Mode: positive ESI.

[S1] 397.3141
strong (>30%): 203.180 177.128 [C12H17O+] 107.049 [C7H7O+]
medium (5-30%): 397.311 [C27H41O2+ precursor] 204.184 147.117 109.101 [C8H13+] 161.132 [C12H17+] 83.086 [C6H11+] 107.087
Interpretation: Best ion formula, uncertain: C27H41O2+. May be an in-source fragment. Estimated probability 0.59. Retention time: 732 s.

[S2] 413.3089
strong (>30%): 109.102 [C8H13+] 219.175 [C15H23O+]
medium (5-30%): 220.178 110.105 149.133
weak (<5%): 177.128
Interpretation: Best ion formula, uncertain: C27H41O3+. Estimated probability 0.85. Retention time: 733 s.
Chance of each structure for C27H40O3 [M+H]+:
CCCCC=CC(C)=CC=CC(=O)OC1CCC2CC(=O)C(=C(C)C)CC2(C)C1C (in silico), p=0.08
CC=CCCC=CCCC=CC(=O)OC(=O)C=C(C)CCC=C(C)CCC=C(C)C, p=0.06
none of these, p=0.86

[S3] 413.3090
strong (>30%): 109.102 [C8H13+] 219.174 [C15H23O+]
medium (5-30%): 220.178 110.104 149.133
weak (<5%): 335.295 95.085 177.127
Interpretation: Best ion formula, uncertain: C27H41O3+. Estimated probability 0.85. Retention time: 735 s.
Chance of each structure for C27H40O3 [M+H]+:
CCCCC=CC(C)=CC=CC(=O)OC1CCC2CC(=O)C(=C(C)C)CC2(C)C1C (in silico), p=0.08
CC=CCCC=CCCC=CC(=O)OC(=O)C=C(C)CCC=C(C)CCC=C(C)C, p=0.06
none of these, p=0.86

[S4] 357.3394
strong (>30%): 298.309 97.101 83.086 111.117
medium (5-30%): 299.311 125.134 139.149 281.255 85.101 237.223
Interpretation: Likely formula C22H44O3 ([M+H]+, ion C22H45O3+). Retention time: 736 s.

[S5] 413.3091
strong (>30%): 109.102 [C8H13+] 219.174 [C15H23O+]
medium (5-30%): 335.294 275.273 [C20H35+] 220.177 149.132 95.085 [C7H11+] 110.104 395.315 123.117
Interpretation: Best ion formula, uncertain: C27H41O3+. Estimated probability 0.85. Retention time: 738 s.
Chance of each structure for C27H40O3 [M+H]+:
CCCCC=CC(C)=CC=CC(=O)OC1CCC2CC(=O)C(=C(C)C)CC2(C)C1C (in silico), p=0.08
CC=CCCC=CCCC=CC(=O)OC(=O)C=C(C)CCC=C(C)CCC=C(C)C, p=0.06
none of these, p=0.86

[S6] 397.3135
strong (>30%): 203.179 177.127 [C12H17O+]
medium (5-30%): 107.049 [C7H7O+] 204.182 397.308 [C27H41O2+ precursor] 147.117 95.085 [C7H11+] 109.101 [C8H13+] 178.130 121.102
Interpretation: Best ion formula, uncertain: C27H41O2+. May be an in-source fragment. Estimated probability 0.88. Retention time: 739 s.

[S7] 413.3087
strong (>30%): 109.101 [C8H13+] 219.174 [C15H23O+]
medium (5-30%): 335.294 275.273 [C20H35+] 149.132 220.177 95.086 [C7H11+] 135.116 123.117 121.101
Interpretation: Best ion formula, uncertain: C27H41O3+. Estimated probability 0.85. Retention time: 740 s.
Chance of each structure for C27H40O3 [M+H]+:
CCCCC=CC(C)=CC=CC(=O)OC1CCC2CC(=O)C(=C(C)C)CC2(C)C1C (in silico), p=0.08
CC=CCCC=CCCC=CC(=O)OC(=O)C=C(C)CCC=C(C)CCC=C(C)C, p=0.06
none of these, p=0.86

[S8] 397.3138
strong (>30%): 203.180 177.128 [C12H17O+]
medium (5-30%): 107.049 [C7H7O+] 204.183 397.309 [C27H41O2+ precursor] 147.117 109.102 [C8H13+] 107.086 [C8H11+] 95.086 [C7H11+] 178.131
Interpretation: Best ion formula, uncertain: C27H41O2+. May be an in-source fragment. Estimated probability 0.72. Retention time: 741 s.

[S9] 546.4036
strong (>30%): 185.081 [C9H13O4+] 245.101 [C11H17O6+]
medium (5-30%): 186.085 139.077 357.227 [C19H33O6+] 167.070 [C9H11O3+] 225.076 [C11H13O5+] 246.106 469.356
weak (<5%): 88.079
Interpretation: Likely formula C29H52O8 ([M+NH4]+, ion C29H56NO8+). Estimated probability 0.70. Retention time: 742 s.

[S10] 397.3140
strong (>30%): 203.180 177.128 [C12H17O+]
medium (5-30%): 397.309 [C27H41O2+ precursor] 107.049 [C7H7O+] 204.183 147.117 109.101 [C8H13+] 161.133 [C12H17+] 107.086 [C8H11+] 119.085 [C9H11+]
Interpretation: Best ion formula, uncertain: C27H41O2+. May be an in-source fragment. Estimated probability 0.76. Retention time: 743 s.

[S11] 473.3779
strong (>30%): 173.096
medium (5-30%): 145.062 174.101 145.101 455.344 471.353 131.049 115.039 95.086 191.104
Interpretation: Fragments with one fitting formula: 145.101 C11H13+, 115.039 C5H7O3+, 95.086 C7H11+. Formula: undetermined. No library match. Retention time: 743 s.

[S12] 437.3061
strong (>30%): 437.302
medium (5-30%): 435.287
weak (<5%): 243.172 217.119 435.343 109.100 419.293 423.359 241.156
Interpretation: Likely formula C27H42O3 ([M+Na]+, ion C27H42NaO3+). Retention time: 743 s.

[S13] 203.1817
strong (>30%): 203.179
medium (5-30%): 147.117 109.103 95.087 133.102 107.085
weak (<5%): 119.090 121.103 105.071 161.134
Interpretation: Composition C15H23+; not identified further. This scan alone may not settle the call. Retention time: 744 s.

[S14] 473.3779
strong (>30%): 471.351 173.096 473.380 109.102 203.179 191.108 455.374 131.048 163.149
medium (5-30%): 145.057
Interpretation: Formula: undetermined. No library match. Retention time: 746 s.

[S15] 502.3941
strong (>30%): 88.076 [C4H10NO+] 203.180 241.109 [C15H15NO2+•] 397.311 [C27H41O2+]
medium (5-30%): 177.128 [C12H17O+] 441.374 [C30H49O2+ loss of CH3NO2] 457.295 423.362 [C30H47O+ loss of CH5NO3] 204.181 425.376 [C30H49O+ loss of CH3NO3]
Interpretation: Best ion formula, uncertain: C31H52NO4+. Estimated probability 0.79. Retention time: 746 s.

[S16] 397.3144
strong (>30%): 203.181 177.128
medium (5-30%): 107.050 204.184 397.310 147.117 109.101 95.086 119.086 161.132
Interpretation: Fragments with one fitting formula: 161.132 C12H17+, 119.086 C9H11+, 109.101 C8H13+, 107.050 C7H7O+, 95.086 C7H11+. Formula: undetermined. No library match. Retention time: 746 s.

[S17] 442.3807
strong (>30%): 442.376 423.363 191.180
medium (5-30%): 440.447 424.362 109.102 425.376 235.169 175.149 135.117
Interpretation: Best ion formula, uncertain: C30H49O2+. What was isolated is the M+1 isotope of that ion. Estimated probability 0.83. Retention time: 747 s.

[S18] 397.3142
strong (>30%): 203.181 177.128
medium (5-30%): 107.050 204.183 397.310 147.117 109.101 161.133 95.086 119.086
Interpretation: Fragments with one fitting formula: 161.133 C12H17+, 119.086 C9H11+, 109.101 C8H13+, 107.050 C7H7O+. Formula: undetermined. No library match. Retention time: 748 s.

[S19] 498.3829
strong (>30%): 147.081 [C10H11O+]
medium (5-30%): 447.347 241.107 [C12H17O5+] 163.076 [C10H11O2+] 148.084 119.086 [C9H11+] 123.044 [C7H7O2+] 448.353
weak (<5%): 95.050 [C6H7O+] 437.301
Interpretation: Best ion formula, uncertain: C28H52NO6+. Estimated probability 0.80. Retention time: 748 s.

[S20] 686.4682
strong (>30%): 445.187 [C24H29O8+] 501.249 [C28H37O8+] 279.123 [C15H19O5+] 686.464 [C40H64NO8+ precursor]
medium (5-30%): 446.191 557.312 [C32H45O8+] 502.251 335.184 [C19H27O5+] 558.314 219.176
Interpretation: Likely formula C40H60O8 ([M+NH4]+, ion C40H64NO8+). Estimated probability 0.74. Retention time: 749 s.
Chance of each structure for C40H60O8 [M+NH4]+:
CC(C)(C)c1cc(CCC(=O)OCC2(COC(=O)CCc3cc(C(C)(C)C)c(O)c(C(C)(C)C)c3)COCOC2)cc(C(C)(C)C)c1O (in silico), p=0.17
none of these, p=0.83

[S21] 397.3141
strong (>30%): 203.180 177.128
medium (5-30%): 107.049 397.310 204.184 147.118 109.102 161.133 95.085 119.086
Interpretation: Fragments with one fitting formula: 161.133 C12H17+, 119.086 C9H11+, 109.102 C8H13+, 107.049 C7H7O+, 95.085 C7H11+. Formula: undetermined. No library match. Retention time: 749 s.

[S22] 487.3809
strong (>30%): 189.092 [C12H13O2+]
medium (5-30%): 133.066 161.098 190.093 487.374 [C31H51O4+ precursor] 425.379 [C30H49O+ loss of CH2O3] 191.179 [C14H23+] 134.067 426.375
weak (<5%): 95.087
Interpretation: Best ion formula, uncertain: C31H51O4+. This scan alone may not settle the call. Estimated probability 0.87. Retention time: 751 s.

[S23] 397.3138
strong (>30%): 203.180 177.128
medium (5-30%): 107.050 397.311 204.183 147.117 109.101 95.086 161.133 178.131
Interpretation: Best ion formula, uncertain: C27H41O2+. May be an in-source fragment. Retention time: 751 s.

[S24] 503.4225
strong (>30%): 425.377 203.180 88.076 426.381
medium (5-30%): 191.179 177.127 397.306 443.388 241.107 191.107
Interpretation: Fragments with one fitting formula: 88.076 C4H10NO+. Candidate ion formulas, none certain: C31H55N2O3+ 0.16. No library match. Retention time: 753 s.

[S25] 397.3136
strong (>30%): 203.180 177.128 [C12H17O+]
medium (5-30%): 107.049 [C7H7O+] 204.183 397.311 [C27H41O2+ precursor] 147.117 109.101 [C8H13+] 178.131 161.133 [C12H17+] 95.086 [C7H11+]
Interpretation: Best ion formula, uncertain: C27H41O2+. May be an in-source fragment. Estimated probability 0.64. Retention time: 754 s.

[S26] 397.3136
strong (>30%): 203.180 177.128 [C12H17O+]
medium (5-30%): 107.049 [C7H7O+] 204.183 397.309 [C27H41O2+ precursor] 147.118 109.101 [C8H13+] 178.131 95.085 [C7H11+] 107.086 [C8H11+]
Interpretation: Best ion formula, uncertain: C27H41O2+. May be an in-source fragment. Estimated probability 0.76. Retention time: 755 s.

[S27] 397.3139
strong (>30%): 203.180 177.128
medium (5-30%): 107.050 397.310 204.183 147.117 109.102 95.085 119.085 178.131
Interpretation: Candidate ion formulas, none certain: C27H41O2+ 0.79. Assuming C27H41O2+: fragment formulas: 177.128 C12H17O+, 119.085 C9H11+, 109.102 C8H13+, 107.050 C7H7O+, 95.085 C7H11+. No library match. Retention time: 756 s.

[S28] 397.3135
strong (>30%): 203.180 177.127 [C12H17O+]
medium (5-30%): 107.050 [C7H7O+] 204.183 397.311 [C27H41O2+ precursor] 147.117 178.131 109.101 [C8H13+] 161.132 [C12H17+] 107.086 [C8H11+]
Interpretation: Best ion formula, uncertain: C27H41O2+. May be an in-source fragment. Estimated probability 0.51. Retention time: 756 s.

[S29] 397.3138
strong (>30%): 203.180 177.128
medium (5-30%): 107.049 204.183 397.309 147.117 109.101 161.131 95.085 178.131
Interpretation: Candidate ion formulas, none certain: C27H41O2+ 0.87. Assuming C27H41O2+: peaks explained: 177.128 C12H17O+, 109.101 C8H13+, 107.049 C7H7O+, 95.085 C7H11+. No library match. Retention time: 757 s.

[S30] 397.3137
strong (>30%): 203.180 177.128 [C12H17O+] 107.049 [C7H7O+]
medium (5-30%): 204.184 147.117 397.310 [C27H41O2+ precursor] 109.101 [C8H13+] 95.086 [C7H11+] 161.132 [C12H17+] 107.085 [C8H11+]
Interpretation: Likely delta-Tocotrienol, CC(C)=CCCC(C)=CCCC(C)=CCCC1(C)CCc2cc(O)cc(C)c2O1 or a close isomer (C27H40O2, [M+H]+). Likely class: Prenol lipids. This scan alone may not settle the call. Estimated probability 0.73. Retention time: 758 s.
Chance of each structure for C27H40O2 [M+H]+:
delta-Tocotrienol, CC(C)=CCCC(C)=CCCC(C)=CCCC1(C)CCc2cc(O)cc(C)c2O1, p=0.18
none of these, p=0.82

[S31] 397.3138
strong (>30%): 203.180 177.128 [C12H17O+] 107.050 [C7H7O+]
medium (5-30%): 204.183 397.310 [C27H41O2+ precursor] 147.116 109.101 [C8H13+] 178.131 161.134 95.086 [C7H11+]
Interpretation: Likely delta-Tocotrienol, CC(C)=CCCC(C)=CCCC(C)=CCCC1(C)CCc2cc(O)cc(C)c2O1 or a close isomer (C27H40O2, [M+H]+). Likely class: Prenol lipids. This scan alone may not settle the call. Estimated probability 0.74. Retention time: 759 s.
Chance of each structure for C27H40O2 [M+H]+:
delta-Tocotrienol, CC(C)=CCCC(C)=CCCC(C)=CCCC1(C)CCc2cc(O)cc(C)c2O1, p=0.18
none of these, p=0.82

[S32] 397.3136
strong (>30%): 203.180 177.128 [C12H17O+]
medium (5-30%): 107.049 [C7H7O+] 397.311 [C27H41O2+ precursor] 204.183 147.117 109.102 [C8H13+] 178.131 107.085 [C8H11+] 95.086 [C7H11+]
Interpretation: Likely delta-Tocotrienol, CC(C)=CCCC(C)=CCCC(C)=CCCC1(C)CCc2cc(O)cc(C)c2O1 or a close isomer (C27H40O2, [M+H]+). Likely class: Prenol lipids. This scan alone may not settle the call. Estimated probability 0.71. Retention time: 760 s.
Chance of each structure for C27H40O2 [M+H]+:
delta-Tocotrienol, CC(C)=CCCC(C)=CCCC(C)=CCCC1(C)CCc2cc(O)cc(C)c2O1, p=0.18
none of these, p=0.82

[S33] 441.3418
strong (>30%): 425.378 191.180 [C14H23+] 165.091 [C10H13O2+] 423.326 [C29H43O2+ loss of H2O] 149.132 217.196 [C16H25+]
medium (5-30%): 205.123 [C13H17O2+] 231.138 [C15H19O2+] 424.328 109.101 [C8H13+]
Interpretation: Likely formula C29H44O3 ([M+H]+, ion C29H45O3+). Likely class: Prenol lipids. Estimated probability 0.76. Retention time: 765 s.
Chance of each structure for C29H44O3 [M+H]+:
Vatiquinone, CC(C)=CCCC(C)=CCCC(C)=CCCC(C)(O)CCC1=C(C)C(=O)C(C)=C(C)C1=O, p=0.24
13'-hydroxy-alpha-tocotrienol, CC(=CCCC(C)=CCCC(C)=CCCC1(C)CCc2c(C)c(O)c(C)c(C)c2O1)CO, p=0.06
none of these, p=0.70

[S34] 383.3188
strong (>30%): 95.086 [C7H11+] 123.081 [C8H11O+] 109.101 [C8H13+] 137.133 [C10H17+] 97.102 [C7H13+] 111.116 [C8H15+] 123.116 383.316 [C23H43O4+ precursor] 81.071 83.086 [C6H11+]
Interpretation: Best ion formula, uncertain: C23H43O4+. Estimated probability 0.80. Retention time: 766 s.

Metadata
Species: Euphorbia hyssopifolia
Acquired on: Maxis II q-TOF
Preparation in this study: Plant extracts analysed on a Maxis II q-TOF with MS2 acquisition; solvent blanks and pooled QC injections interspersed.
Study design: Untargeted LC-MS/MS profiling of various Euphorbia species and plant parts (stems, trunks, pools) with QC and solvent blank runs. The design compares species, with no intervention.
Material: stem
Dataset: Various plant parts
MassIVE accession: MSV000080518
